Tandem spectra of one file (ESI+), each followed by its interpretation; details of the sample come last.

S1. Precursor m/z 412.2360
above 50% of base peak: 277.2165 279.2321 189.1124 [C9H17O4+]. 15-50%: 125.0965 [C8H13O+] 81.0706 [C6H9+] 95.0861 [C7H11+] 97.1018 [C7H13+] 295.2269 109.1016 [C8H13+] 107.0861 [C8H11+]. 4-15%: 171.1021 [C9H15O3+] 161.1327 [C12H17+] 99.0810 [C6H11O+] 394.2186 135.1170 [C10H15+] 151.1120 [C10H15O+] 83.0863 [C6H11+] 93.0705 [C7H9+] 179.1432 [C12H19O+] 241.1952 123.1172 [C9H15+] 137.1327 [C10H17+].
-> Ion formula probably C18H38NO7S+. (p = 0.72). Elutes at 5.4 min.

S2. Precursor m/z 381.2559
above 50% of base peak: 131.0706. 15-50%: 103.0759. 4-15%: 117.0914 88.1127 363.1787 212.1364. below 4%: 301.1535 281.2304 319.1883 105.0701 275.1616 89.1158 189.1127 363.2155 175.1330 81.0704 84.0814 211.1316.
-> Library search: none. Formula candidates: C22H38O3P+, score 0.14. By mass alone: 131.0706 C6H11O3+, 117.0914 C6H13O2+, 103.0759 C5H11O2+, 88.1127 C5H14N+. Elutes at 5.4 min.

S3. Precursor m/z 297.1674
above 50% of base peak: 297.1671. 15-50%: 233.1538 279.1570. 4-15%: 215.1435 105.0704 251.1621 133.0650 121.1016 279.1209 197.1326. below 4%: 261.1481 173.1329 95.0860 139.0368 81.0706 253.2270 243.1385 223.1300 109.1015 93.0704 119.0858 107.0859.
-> Ion formula probably C14H26NaO5+. Another ion of the same compound would help confirm this. Elutes at 5.5 min.

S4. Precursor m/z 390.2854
above 50% of base peak: 104.0711 [C4H10NO2+]. 15-50%: 390.2843 [C20H40NO6+ precursor] 204.1596 [C10H22NO3+ loss of C10H18O3] 86.0607 [C4H8NO+]. 4-15%: 292.2272 [C18H30NO2+ loss of C2H10O4].
-> Ion formula probably C20H40NO6+. This scan alone may not settle the call. (p = 0.79). Elutes at 5.5 min.

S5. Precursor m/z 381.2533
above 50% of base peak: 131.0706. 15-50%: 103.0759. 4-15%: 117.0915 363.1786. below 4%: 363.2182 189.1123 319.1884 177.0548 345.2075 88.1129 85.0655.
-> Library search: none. Formula: undetermined. By mass alone: 131.0706 C6H11O3+, 117.0915 C6H13O2+, 103.0759 C5H11O2+. Elutes at 5.5 min.

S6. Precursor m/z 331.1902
above 50% of base peak: 267.1744 [C19H23O+ loss of CH2O2 + H2O]. 15-50%: 211.1119 [C15H15O+ loss of C5H12O3] 285.1850 [C19H25O2+ loss of CH2O2]. 4-15%: 209.1327 [C16H17+ loss of C4H10O4] 331.1917 [C20H27O4+ precursor] 249.1640 [C19H21+ loss of CH6O4] 173.0962 [C12H13O+ loss of C8H14O3] 187.1119 [C13H15O+ loss of C7H12O3] 313.1801 [C20H25O3+ loss of H2O] 95.0861 [C7H11+] 211.1478 [C16H19+ loss of C4H8O4] 225.1275 [C16H17O+ loss of C4H10O3] 197.0961 [C14H13O+ loss of C6H14O3] 155.0856 [C12H11+ loss of C8H16O4] 254.1665 81.0705 [C6H9+]. below 4%: 199.1120 169.1012 277.2161 191.1068 75.0448 185.0963.
-> Tentatively 15-Hydroxy-7-oxodehydroabietic acid, CC(C)(O)c1ccc2c(c1)C(=O)CC1C(C)(C(=O)O)CCCC21C or a related isomer (C20H26O4, [M+H]+). Likely class: Prenol lipids. (p = 0.67). Elutes at 5.5 min.
Chance of each structure for C20H26O4 [M+H]+: 15-Hydroxy-7-oxodehydroabietic acid, CC(C)(O)c1ccc2c(c1)C(=O)CC1C(C)(C(=O)O)CCCC21C: 0.24; C=C(CO)c1ccc2c(c1)C(O)CC1C(C)(C(=O)O)CCCC21C: 0.12; something else: 0.64

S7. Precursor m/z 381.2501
above 50% of base peak: 131.0706 [C6H11O3+]. 15-50%: 103.0759 [C5H11O2+]. 4-15%: 363.1797 117.0914 [C6H13O2+] 363.2225 271.2061 319.1885 253.1953. below 4%: 345.2078 189.1121 105.0704 85.0653 335.2011.
-> Ion formula probably C18H37O8+. (p = 0.61). Elutes at 5.5 min.
Chance of each structure for C18H36O8 [M+H]+: CC(O)COC(C)COC(C)COC(C)COC(C)COC(C)C(=O)O (in silico): 0.13; something else: 0.87

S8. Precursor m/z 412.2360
above 50% of base peak: 189.1123 [C9H17O4+] 277.2163 125.0964 [C8H13O+] 279.2320. 15-50%: 97.1017 [C7H13+] 81.0706 [C6H9+] 371.1830 95.0861 [C7H11+] 171.1018 [C9H15O3+] 295.2269 107.0860 [C8H11+] 109.1016 [C8H13+]. 4-15%: 83.0862 [C6H11+] 131.0705 [C6H11O3+] 93.0704 [C7H9+] 135.1170 [C10H15+] 137.1327 [C10H17+] 259.2058 173.1321 [C13H17+] 123.1171 [C9H15+] 241.1950 79.0549 [C6H7+].
-> Ion formula probably C18H38NO7S+. (p = 0.72). Elutes at 5.5 min.

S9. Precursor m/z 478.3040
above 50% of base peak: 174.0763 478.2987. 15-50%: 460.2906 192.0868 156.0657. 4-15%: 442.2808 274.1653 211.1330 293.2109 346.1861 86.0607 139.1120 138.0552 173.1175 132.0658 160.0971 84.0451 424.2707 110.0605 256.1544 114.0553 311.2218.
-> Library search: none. Formula: undetermined. By mass alone: 160.0971 C7H14NO3+, 139.1120 C9H15O+, 138.0552 C7H8NO2+, 132.0658 C5H10NO3+, 114.0553 C5H8NO2+, 110.0605 C6H8NO+, 86.0607 C4H8NO+, 84.0451 C4H6NO+. Elutes at 5.5 min.

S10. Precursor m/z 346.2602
above 50% of base peak: 346.2603 [C18H36NO5+ precursor] 173.1176 [C9H17O3+ loss of C9H19NO2]. 15-50%: 160.1334 [C8H18NO2+ loss of C10H18O3] 211.1331 155.1069 [C9H15O2+ loss of C9H21NO3] 196.1335 142.1229 [C8H16NO+] 293.2107 [C18H29O3+ loss of 2 H2O + NH3] 232.1547 [C11H22NO4+ loss of C7H14O] 275.2007 [C18H27O2+ loss of H9NO3] 99.0810 [C6H11O+] 139.1120 [C9H15O+] 310.2397 [C18H32NO3+ loss of 2 H2O] 109.1017 [C8H13+]. 4-15%: 214.1441 [C11H20NO3+ loss of C7H16O2] 81.0705 [C6H9+] 95.0861 [C7H11+] 86.0971 [C5H12N+] 328.2496 [C18H34NO4+ loss of H2O] 311.2210 [C18H31O4+ loss of H2O + NH3] 93.0707 [C7H9+] 100.0764 [C5H10NO+].
-> Ion C18H36NO5+, likely [M+H]+ of C18H35NO5; structure open. (p = 0.86). Elutes at 5.5 min.

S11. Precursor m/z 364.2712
above 50% of base peak: 153.1275 [C10H17O+] 275.2006 [C18H27O2+ loss of H11NO4] 81.0706 [C6H9+] 293.2110 [C18H29O3+ loss of H9NO3] 177.1275 [C12H17O+ loss of C6H21NO5] 93.0705 [C7H9+] 193.1225 [C12H17O2+ loss of C6H21NO4]. 15-50%: 95.0861 [C7H11+] 133.1014 [C10H13+] 135.1171 [C10H15+] 99.0810 [C6H11O+] 83.0498 [C5H7O+] 149.1327 [C11H17+] 79.0549 [C6H7+] 107.0860 [C8H11+] 83.0862 [C6H11+] 159.1170 [C12H15+] 175.1119 [C12H15O+ loss of C6H23NO5] 175.0966 [C8H15O4+ loss of C10H23NO2] 159.1018 [C8H15O3+] 257.1901 91.0548 [C7H7+].
-> A weak lead: FA 18:1;O4, C18H34O6, [M+NH4]+. (p = 0.58). Elutes at 5.5 min.

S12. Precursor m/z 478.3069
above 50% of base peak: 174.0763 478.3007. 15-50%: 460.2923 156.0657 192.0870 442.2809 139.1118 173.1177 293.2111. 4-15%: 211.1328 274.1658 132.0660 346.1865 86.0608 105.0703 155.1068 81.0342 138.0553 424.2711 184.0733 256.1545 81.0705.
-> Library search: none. Formula: undetermined. By mass alone: 173.1177 C9H17O3+, 138.0553 C7H8NO2+, 132.0660 C5H10NO3+, 105.0703 C8H9+, 86.0608 C4H8NO+, 81.0705 C6H9+, 81.0342 C5H5O+. Elutes at 5.5 min.

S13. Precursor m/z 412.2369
above 50% of base peak: 279.2321 87.0447 [C4H7O2+] 277.2165. 15-50%: 95.0862 [C7H11+] 81.0706 [C6H9+] 295.2270 189.1124 [C9H17O4+] 99.0810 [C6H11O+] 151.1120 [C10H15O+] 161.1327 [C12H17+] 109.1017 [C8H13+] 179.1433 [C12H19O+] 240.1208. 4-15%: 137.1328 [C10H17+] 371.1833 412.2422 [C18H38NO7S+ precursor] 123.1173 [C9H15+] 125.0965 [C8H13O+] 359.1881 [C18H31O5S+ loss of 2 H2O + NH3] 107.0860 [C8H11+] 97.1018 [C7H13+] 163.1119 [C11H15O+].
-> Ion formula probably C18H38NO7S+. (p = 0.72). Elutes at 5.6 min.

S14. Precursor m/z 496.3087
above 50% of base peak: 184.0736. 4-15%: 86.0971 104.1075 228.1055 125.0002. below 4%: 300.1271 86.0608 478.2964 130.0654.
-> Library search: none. Formula: undetermined. By mass alone: 104.1075 C5H14NO+, 86.0971 C5H12N+. Elutes at 5.6 min.

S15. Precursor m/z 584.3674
above 50% of base peak: 277.2166 [C18H29O2+] 195.1382 [C12H19O2+] 145.0498 [C6H9O4+] 93.0553 [C3H9O3+] 85.0291 [C4H5O2+] 163.0603 [C6H11O5+]. 15-50%: 584.3657 [C27H54NO12+ precursor] 295.2269 [C18H31O3+] 81.0706 [C6H9+] 213.1486 [C12H21O3+] 91.0396 [C3H7O3+] 127.0392 [C6H7O3+] 189.1125 [C9H17O4+] 123.1171 [C9H15+] 173.1177 [C9H17O3+] 177.1274 [C12H17O+] 149.1327 [C11H17+] 97.0290 [C5H5O2+] 151.1119 [C10H15O+] 109.1016 [C8H13+] 99.0810 [C6H11O+] 159.1169 [C12H15+].
-> Ion C27H54NO12+, likely [M+NH4]+ of C27H50O12; structure open. (p = 0.74). Elutes at 5.6 min.

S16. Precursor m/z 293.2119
above 50% of base peak: 293.2126 [C18H29O3+ precursor] 275.1998 151.1120 [C10H15O+ loss of C8H14O2] 95.0498 [C6H7O+ loss of C12H22O2]. 15-50%: 105.0704 [C8H9+ loss of C10H20O3] 95.0861 [C7H11+ loss of C11H18O3] 163.1120 [C11H15O+ loss of C7H14O2] 81.0706 [C6H9+] 149.0963 [C10H13O+ loss of C8H16O2] 107.0861 [C8H11+ loss of C10H18O3] 93.0705 [C7H9+] 223.1332 [C13H19O3+ loss of C5H10] 145.1014 [C11H13+ loss of C7H16O3] 132.0810 119.0859 [C9H11+ loss of C9H18O3] 177.1277 [C12H17O+ loss of C6H12O2] 133.0847 133.1012 [C10H13+ loss of C8H16O3] 121.1016 [C9H13+ loss of C9H16O3] 257.1902 [C18H25O+ loss of 2 H2O] 109.1017 [C8H13+ loss of C10H16O3] 79.0549 [C6H7+].
-> Composition C18H29O3+; not identified further. Likely class: Fatty Acyls. (p = 1.00). Elutes at 5.6 min.

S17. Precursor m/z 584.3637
above 50% of base peak: 277.2165 [C18H29O2+] 584.3635 [C27H54NO12+ precursor] 93.0553 [C3H9O3+] 145.0498 [C6H9O4+] 195.1382 [C12H19O2+] 85.0291 [C4H5O2+] 163.0604 [C6H11O5+] 295.2269 [C18H31O3+]. 15-50%: 123.1172 [C9H15+] 81.0706 [C6H9+] 91.0396 [C3H7O3+] 127.0393 [C6H7O3+] 173.1179 [C9H17O3+] 213.1484 [C12H21O3+] 97.0290 [C5H5O2+] 189.1125 [C9H17O4+] 177.1276 [C12H17O+] 125.0966 [C8H13O+] 151.1121 [C10H15O+] 161.1328 [C12H17+] 149.1328 [C11H17+] 109.1017 [C8H13+].
-> Ion C27H54NO12+, likely [M+NH4]+ of C27H50O12; structure open. (p = 0.74). Elutes at 5.6 min.

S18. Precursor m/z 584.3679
above 50% of base peak: 277.2164 [C18H29O2+] 195.1383 [C12H19O2+] 93.0553 [C3H9O3+]. 15-50%: 145.0497 [C6H9O4+] 163.0603 [C6H11O5+] 85.0291 [C4H5O2+] 295.2269 [C18H31O3+] 213.1486 [C12H21O3+] 81.0706 [C6H9+] 177.1276 [C12H17O+] 189.1124 [C9H17O4+] 127.0393 [C6H7O3+] 149.1327 [C11H17+] 91.0396 [C3H7O3+] 339.1808 159.1171 [C12H15+] 151.1120 [C10H15O+] 179.1432 [C12H19O+] 123.1172 [C9H15+] 99.0810 [C6H11O+] 97.0290 [C5H5O2+] 125.0964 [C8H13O+].
-> Ion C27H54NO12+, likely [M+NH4]+ of C27H50O12; structure open. (p = 0.74). Elutes at 5.7 min.

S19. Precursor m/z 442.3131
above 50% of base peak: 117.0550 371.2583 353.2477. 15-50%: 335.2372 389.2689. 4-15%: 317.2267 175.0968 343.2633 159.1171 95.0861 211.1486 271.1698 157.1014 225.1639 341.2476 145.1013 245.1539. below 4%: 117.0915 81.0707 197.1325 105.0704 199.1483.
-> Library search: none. Formula: undetermined. By mass alone: 159.1171 C12H15+, 157.1014 C12H13+, 117.0550 C5H9O3+, 95.0861 C7H11+. Elutes at 5.7 min.

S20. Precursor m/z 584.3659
above 50% of base peak: 277.2165 [C18H29O2+] 195.1382 [C12H19O2+] 93.0553 [C3H9O3+]. 15-50%: 145.0497 [C6H9O4+] 85.0291 [C4H5O2+] 163.0603 [C6H11O5+] 81.0706 [C6H9+] 295.2271 [C18H31O3+] 189.1124 [C9H17O4+] 123.1171 [C9H15+] 213.1487 [C12H21O3+] 177.1277 [C12H17O+] 127.0393 [C6H7O3+] 149.1326 [C11H17+] 91.0396 [C3H7O3+] 179.1432 [C12H19O+] 339.1804 159.1171 [C12H15+] 151.1119 [C10H15O+] 125.0965 [C8H13O+] 97.0290 [C5H5O2+] 99.0810 [C6H11O+].
-> Ion C27H54NO12+, likely [M+NH4]+ of C27H50O12; structure open. (p = 0.74). Elutes at 5.7 min.

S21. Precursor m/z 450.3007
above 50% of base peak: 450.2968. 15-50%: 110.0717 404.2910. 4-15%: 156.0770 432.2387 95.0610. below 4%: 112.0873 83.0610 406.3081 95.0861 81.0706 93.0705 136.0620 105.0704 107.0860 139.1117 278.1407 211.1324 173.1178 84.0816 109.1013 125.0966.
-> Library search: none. Formula: undetermined. By mass alone: 173.1178 C9H17O3+, 156.0770 C6H10N3O2+, 136.0620 C5H6N5+, 107.0860 C8H11+, 105.0704 C8H9+, 95.0861 C7H11+, 95.0610 C5H7N2+, 93.0705 C7H9+, 83.0610 C4H7N2+, 81.0706 C6H9+. Elutes at 5.8 min.

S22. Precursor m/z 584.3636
above 50% of base peak: 277.2166 [C18H29O2+] 584.3619 [C27H54NO12+ precursor] 195.1382 [C12H19O2+]. 15-50%: 123.1172 [C9H15+] 93.0552 [C3H9O3+] 504.3445 81.0706 [C6H9+] 295.2272 [C18H31O3+] 163.0605 [C6H11O5+] 127.0395 [C6H7O3+] 189.1127 [C9H17O4+] 85.0291 [C4H5O2+] 145.0499 [C6H9O4+] 177.1277 [C12H17O+] 486.3337 452.3126 [C26H44O6+•] 339.1808 149.1327 [C11H17+] 151.1119 [C10H15O+] 213.1487 [C12H21O3+] 450.3341 97.0290 [C5H5O2+].
-> Ion formula probably C27H54NO12+. This scan alone may not settle the call. (p = 0.72). Elutes at 5.9 min.

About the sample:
Sample origin: Mus musculus
Mass spectrometer: Q Exactive
Preparation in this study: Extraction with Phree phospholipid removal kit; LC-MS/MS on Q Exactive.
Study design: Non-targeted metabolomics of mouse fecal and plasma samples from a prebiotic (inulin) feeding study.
Material: feces
Treatment: inulin prebiotic
Extract: Phree phospholipid removal kit
Dataset: Plasma and Fecal Samples
